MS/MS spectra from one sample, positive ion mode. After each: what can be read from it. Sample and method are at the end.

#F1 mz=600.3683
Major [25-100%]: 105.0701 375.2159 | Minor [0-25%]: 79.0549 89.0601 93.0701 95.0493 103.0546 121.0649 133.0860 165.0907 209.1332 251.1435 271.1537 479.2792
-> Low-mass fragments fit 121.0649 C8H9O+, 105.0701 C8H9+, 89.0601 C4H9O2+. RT = 7.6 min

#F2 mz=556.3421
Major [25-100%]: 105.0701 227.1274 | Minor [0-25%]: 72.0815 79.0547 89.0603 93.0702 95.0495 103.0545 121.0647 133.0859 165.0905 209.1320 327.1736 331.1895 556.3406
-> Low-mass fragments fit 121.0647 C8H9O+, 105.0701 C8H9+, 89.0603 C4H9O2+. RT = 7.6 min

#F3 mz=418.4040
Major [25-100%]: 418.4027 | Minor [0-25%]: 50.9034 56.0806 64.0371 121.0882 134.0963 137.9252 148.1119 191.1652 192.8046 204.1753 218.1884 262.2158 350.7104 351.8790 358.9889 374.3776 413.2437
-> Tentative composition C28H52NO+. RT = 7.8 min.
Peak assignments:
- 418.4027 = C28H52NO+ (precursor)
- 374.3776 = C26H48N+ loss of C2H4O
- 204.1753 = C14H22N+
- 148.1119 = C10H14N+
- 134.0963 = C9H12N+

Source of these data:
MS platform: Q Exactive Plus
Study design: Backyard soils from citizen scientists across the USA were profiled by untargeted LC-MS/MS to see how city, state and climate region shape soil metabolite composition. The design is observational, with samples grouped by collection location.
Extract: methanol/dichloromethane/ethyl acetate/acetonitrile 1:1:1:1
State: CA
Material: backyard soil
Setting: city: Ladera Ranch
Method: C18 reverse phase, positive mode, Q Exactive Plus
Data set: Universtiy of Oklahoma USA soils 2019
